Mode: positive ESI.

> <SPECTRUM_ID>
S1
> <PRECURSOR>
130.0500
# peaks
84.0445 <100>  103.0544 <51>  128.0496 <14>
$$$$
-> C5H8NO3+; most likely C5H7NO3 as [M+H]+. No structure assigned. The spectrum may be mixed. Eluted at 6.0 min. CE 30.
Assigned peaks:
  84.0445 C4H6NO+ loss of CH2O2
Structure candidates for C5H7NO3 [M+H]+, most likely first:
  Pyroglutamic acid, O=C1CCC(C(=O)O)N1: 0.20
  other: 0.80

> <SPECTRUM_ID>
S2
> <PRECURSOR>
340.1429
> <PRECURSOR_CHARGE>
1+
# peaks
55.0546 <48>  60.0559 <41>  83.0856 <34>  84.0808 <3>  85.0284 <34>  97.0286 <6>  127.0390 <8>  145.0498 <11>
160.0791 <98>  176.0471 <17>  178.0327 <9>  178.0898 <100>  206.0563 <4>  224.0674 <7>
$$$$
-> C13H26NO7S+; most likely C13H25NO7S as [M+H]+. No structure assigned. Eluted at 6.1 min. CE 30.
Assigned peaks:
  55.0546 C4H7+
  83.0856 C6H11+
  85.0284 C4H5O2+
  97.0286 C5H5O2+
  127.0390 C6H7O3+
  145.0498 C6H9O4+
  160.0791 C7H14NOS+
  176.0471 C10H8O3+•
  178.0327 C9H8NOS+
  178.0898 C7H16NO2S+

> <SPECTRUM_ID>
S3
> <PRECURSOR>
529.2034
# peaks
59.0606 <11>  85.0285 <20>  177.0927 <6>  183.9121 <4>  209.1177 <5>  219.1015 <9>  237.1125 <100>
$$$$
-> Best ion formula, uncertain: C23H33N2O12+. The call may need more than this one scan. Eluted at 6.1 min. CE 30.
Assigned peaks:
  59.0606 C2H7N2+
  85.0285 C4H5O2+
  209.1177 C12H17O3+
  219.1015 C13H15O3+
  237.1125 C13H17O4+

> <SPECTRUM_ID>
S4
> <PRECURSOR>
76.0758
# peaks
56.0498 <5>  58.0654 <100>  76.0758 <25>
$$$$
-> Likely N-Methylethanolamine, CNCCO (C3H9NO, [M+H]+). Eluted at 6.1 min. CE 30.
Assigned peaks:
  58.0654 C3H8N+ loss of H2O
  76.0758 C3H10NO+ precursor
Structure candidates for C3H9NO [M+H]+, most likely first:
  N-Methylethanolamine, CNCCO: 0.74
  Trimethylamine N-oxide, C[N+](C)(C)[O-]: 0.04
  other: 0.22

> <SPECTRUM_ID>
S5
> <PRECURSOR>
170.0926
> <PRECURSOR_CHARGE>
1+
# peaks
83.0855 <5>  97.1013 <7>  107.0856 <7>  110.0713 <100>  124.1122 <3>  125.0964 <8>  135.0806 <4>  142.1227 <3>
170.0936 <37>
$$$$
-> Likely Histidine methyl ester, COC(=O)C(N)Cc1c[nH]cn1 (C7H11N3O2, [M+H]+). Likely class: Carboxylic acids and derivatives. Eluted at 6.1 min. CE 30.
Assigned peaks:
  83.0855 C6H11+ loss of CHN3O2
  110.0713 C5H8N3+ histidine immonium
  170.0936 C7H12N3O2+ precursor
Structure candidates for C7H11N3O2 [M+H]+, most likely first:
  Histidine methyl ester, COC(=O)C(N)Cc1c[nH]cn1: 0.78
  other: 0.22

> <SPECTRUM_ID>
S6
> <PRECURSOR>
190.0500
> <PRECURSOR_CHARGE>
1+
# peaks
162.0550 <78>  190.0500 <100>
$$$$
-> [M+H]+ of C10H7NO3; best candidate, uncertain: Kynurenic acid, O=C(O)c1cc(=O)c2ccccc2[nH]1. Eluted at 6.1 min. CE 30.
Assigned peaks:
  162.0550 C9H8NO2+ loss of CO
  190.0500 C10H8NO3+ precursor
Structure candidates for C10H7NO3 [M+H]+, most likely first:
  Kynurenic acid, O=C(O)c1cc(=O)c2ccccc2[nH]1: 0.52
  8-hydroxy-2-quinolinecarboxylic acid, O=C(O)c1ccc2cccc(O)c2n1: 0.07
  other: 0.41

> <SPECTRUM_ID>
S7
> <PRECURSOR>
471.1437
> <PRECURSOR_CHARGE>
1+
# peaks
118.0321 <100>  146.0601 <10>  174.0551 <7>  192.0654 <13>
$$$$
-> Tentative formulas, best first: C20H27N2O9S+ 0.82. The first would be C20H26N2O9S as [M+H]+. Assuming C20H27N2O9S+: fragment formulas: 192.0654 C10H10NO3+, 174.0551 C10H8NO2+, 146.0601 C9H8NO+, 118.0321 C4H8NOS+. Eluted at 6.2 min. CE 30.

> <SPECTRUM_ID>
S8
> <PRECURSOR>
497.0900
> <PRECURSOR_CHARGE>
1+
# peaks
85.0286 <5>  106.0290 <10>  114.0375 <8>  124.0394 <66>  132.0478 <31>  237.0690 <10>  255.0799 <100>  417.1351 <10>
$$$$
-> C17H25N2O11S2+; most likely C17H24N2O11S2 as [M+H]+. No structure assigned. Eluted at 6.2 min. CE 30.
Assigned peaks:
  85.0286 C4H5O2+
  106.0290 C6H4NO+
  114.0375 C5H8NS+
  124.0394 C6H6NO2+
  132.0478 C5H10NOS+
  237.0690 C11H13N2O2S+
  255.0799 C11H15N2O3S+
Structure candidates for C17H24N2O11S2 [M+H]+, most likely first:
  O=C(OCCCCC(=NOS(=O)(=O)O)SC1OC(CO)C(O)C(O)C1O)c1cccnc1 (in silico): 0.22
  other: 0.78

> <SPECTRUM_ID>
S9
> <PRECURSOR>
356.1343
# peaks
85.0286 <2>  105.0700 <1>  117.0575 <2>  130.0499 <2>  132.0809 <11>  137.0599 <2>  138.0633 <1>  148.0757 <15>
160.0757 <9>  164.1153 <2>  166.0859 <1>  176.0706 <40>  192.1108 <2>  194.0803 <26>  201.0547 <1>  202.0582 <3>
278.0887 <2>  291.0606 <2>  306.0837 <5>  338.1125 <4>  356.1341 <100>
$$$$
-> Best ion formula, uncertain: C16H22NO8+. Eluted at 6.1 min. CE 30.
Assigned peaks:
  85.0286 C4H5O2+
  130.0499 C5H8NO3+
  132.0809 C9H10N+
  137.0599 C8H9O2+
  148.0757 C9H10NO+
  160.0757 C10H10NO+
  176.0706 C10H10NO2+
  356.1341 C16H22NO8+ precursor

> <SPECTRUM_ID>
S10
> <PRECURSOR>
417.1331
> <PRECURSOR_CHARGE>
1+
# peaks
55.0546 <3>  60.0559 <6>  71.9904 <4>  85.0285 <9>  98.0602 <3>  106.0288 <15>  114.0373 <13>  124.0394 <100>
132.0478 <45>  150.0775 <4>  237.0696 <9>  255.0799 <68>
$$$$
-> Best ion formula, uncertain: C17H25N2O8S+. Eluted at 6.2 min. CE 30.
Assigned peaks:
  85.0285 C4H5O2+
  106.0288 C6H4NO+
  114.0373 C5H8NS+
  124.0394 C6H6NO2+
  132.0478 C5H10NOS+
  237.0696 C11H13N2O2S+
  255.0799 C11H15N2O3S+
Structure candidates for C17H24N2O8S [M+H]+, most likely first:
  O=C(OCCCCC(=NO)SC1OC(CO)C(O)C(O)C1O)c1cccnc1 (in silico): 0.16
  other: 0.84

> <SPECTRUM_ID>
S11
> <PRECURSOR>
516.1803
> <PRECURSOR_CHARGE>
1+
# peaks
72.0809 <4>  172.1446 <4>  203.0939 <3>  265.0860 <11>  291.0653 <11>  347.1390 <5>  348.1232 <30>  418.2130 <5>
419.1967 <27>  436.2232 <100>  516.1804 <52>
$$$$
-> Tentatively cadabicine sulfate, O=C1C=Cc2ccc(OS(=O)(=O)O)c(c2)Oc2ccc(cc2)C=CC(=O)NCCCNCCCCN1 or a related isomer (C25H29N3O7S, [M+H]+). Likely class: Macrolactams. Eluted at 6.1 min. CE 30.
Assigned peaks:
  347.1390 C21H19N2O3+
  418.2130 C25H28N3O3+ loss of H2O4S
  419.1967 C25H27N2O4+ loss of H3NO3S
  436.2232 C25H30N3O4+ loss of SO3
  516.1804 C25H30N3O7S+ precursor
Structure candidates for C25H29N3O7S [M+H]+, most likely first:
  cadabicine sulfate, O=C1C=Cc2ccc(OS(=O)(=O)O)c(c2)Oc2ccc(cc2)C=CC(=O)NCCCNCCCCN1: 0.33
  O=C1C=Cc2ccc(cc2)Oc2cc(ccc2OS(=O)(=O)O)C=CC(=O)NCCCNCCCCN1 (in silico): 0.05
  other: 0.62

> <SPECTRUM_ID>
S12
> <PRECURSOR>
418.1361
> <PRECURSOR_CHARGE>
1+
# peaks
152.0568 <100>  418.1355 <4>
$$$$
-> C18H20N5O7+; most likely C18H19N5O7 as [M+H]+. No structure assigned. Likely class: Purine nucleosides. Eluted at 6.1 min. CE 30.
Assigned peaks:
  152.0568 C5H6N5O+
  418.1355 C18H20N5O7+ precursor

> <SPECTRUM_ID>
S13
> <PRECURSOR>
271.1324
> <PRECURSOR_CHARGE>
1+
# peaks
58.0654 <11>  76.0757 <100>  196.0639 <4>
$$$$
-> Best ion formula, uncertain: C9H23N2O5S+. Eluted at 6.2 min. CE 30.
Assigned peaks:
  58.0654 C3H8N+
  76.0757 C3H10NO+
  196.0639 C6H14NO4S+ loss of C3H9NO

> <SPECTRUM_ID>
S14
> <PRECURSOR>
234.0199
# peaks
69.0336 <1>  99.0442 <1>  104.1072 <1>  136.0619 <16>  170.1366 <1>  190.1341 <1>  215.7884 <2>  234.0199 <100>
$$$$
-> The ion is C6H13KNO4S+. Another ion of the same compound would help confirm this. Eluted at 6.2 min. CE 30.

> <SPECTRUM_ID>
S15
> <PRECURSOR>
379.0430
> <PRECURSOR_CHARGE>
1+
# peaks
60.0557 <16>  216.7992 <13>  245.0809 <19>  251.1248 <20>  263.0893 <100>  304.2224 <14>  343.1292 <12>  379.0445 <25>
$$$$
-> The ion is C15H16KO9+. Another ion of the same compound would help confirm this. Eluted at 6.1 min. CE 30.

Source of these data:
Organism: Arabidopsis thaliana
MS platform: Thermo Q Exactive HF hybrid Orbitrap
Method: HILIC amide, positive mode
Material: plant tissue
Data set: Arabidopsis Nit1 knockout metabolomics
Accession: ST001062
